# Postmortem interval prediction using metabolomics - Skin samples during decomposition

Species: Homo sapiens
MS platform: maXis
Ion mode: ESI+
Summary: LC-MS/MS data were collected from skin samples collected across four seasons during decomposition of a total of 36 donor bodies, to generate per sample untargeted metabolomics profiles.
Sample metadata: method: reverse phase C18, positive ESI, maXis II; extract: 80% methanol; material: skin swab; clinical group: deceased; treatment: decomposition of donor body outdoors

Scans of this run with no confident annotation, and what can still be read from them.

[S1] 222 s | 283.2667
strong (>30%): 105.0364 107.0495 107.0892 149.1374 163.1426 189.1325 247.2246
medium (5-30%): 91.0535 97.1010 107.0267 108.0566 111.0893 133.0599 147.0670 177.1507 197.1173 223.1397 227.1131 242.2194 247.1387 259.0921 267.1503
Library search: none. Formula: undetermined.

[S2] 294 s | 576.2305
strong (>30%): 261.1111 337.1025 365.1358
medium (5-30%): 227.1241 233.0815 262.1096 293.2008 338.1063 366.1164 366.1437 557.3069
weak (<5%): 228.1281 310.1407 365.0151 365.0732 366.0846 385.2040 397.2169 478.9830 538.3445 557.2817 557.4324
Ion formula probably C31H36NaO9+. The selected precursor is its M+1 isotope peak.

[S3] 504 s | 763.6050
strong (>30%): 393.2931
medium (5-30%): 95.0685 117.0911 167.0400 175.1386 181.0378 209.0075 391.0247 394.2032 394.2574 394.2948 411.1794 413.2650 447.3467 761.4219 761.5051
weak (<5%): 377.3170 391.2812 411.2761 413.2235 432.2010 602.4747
Composition C44H84NaO8+; not identified further. This ion alone may not settle the call. Some main peaks are unassigned, so the spectrum may be mixed.

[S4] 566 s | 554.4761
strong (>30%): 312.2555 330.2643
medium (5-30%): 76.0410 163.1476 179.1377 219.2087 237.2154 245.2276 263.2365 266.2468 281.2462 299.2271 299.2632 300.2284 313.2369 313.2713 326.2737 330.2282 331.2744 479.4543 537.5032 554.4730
Ion C33H64NO5+, likely [M+H]+ of C33H63NO5; structure open.
Fragment ions: 554.4730 = C33H64NO5+ precursor; 330.2643 = C18H36NO4+; 330.2282 = C17H32NO5+; 313.2713 = C19H37O3+; 313.2369 = C18H33O4+; 312.2555 = C18H34NO3+; 281.2462 = C18H33O2+; 266.2468 = C17H32NO+; 263.2365 = C18H31O+; 245.2276 = C18H29+; 219.2087 = C16H27+; 163.1476 = C12H19+; 76.0410 = C2H6NO2+
Possible structures for C33H63NO5 [M+H]+ (probability): Topostin B-553, CCCCCCCCCCCCCC(CC(=O)NCC(=O)O)OC(=O)CCCCCCCCCCCC(C)C: 0.18; 2-(9-tetradecanoyloxyheptadecanoylamino)acetic acid, CCCCCCCCCCCCCC(=O)OC(CCCCCCCC)CCCCCCCC(=O)NCC(=O)O: 0.07; 2-(7-nonadecanoyloxydodecanoylamino)acetic acid, CCCCCCCCCCCCCCCCCCC(=O)OC(CCCCC)CCCCCC(=O)NCC(=O)O: 0.06; 2-(9-decanoyloxyhenicosanoylamino)acetic acid, CCCCCCCCCCCCC(CCCCCCCC(=O)NCC(=O)O)OC(=O)CCCCCCCCC: 0.05; 2-(9-undecanoyloxyicosanoylamino)acetic acid, CCCCCCCCCCCC(CCCCCCCC(=O)NCC(=O)O)OC(=O)CCCCCCCCCC: 0.04; something else: 0.60
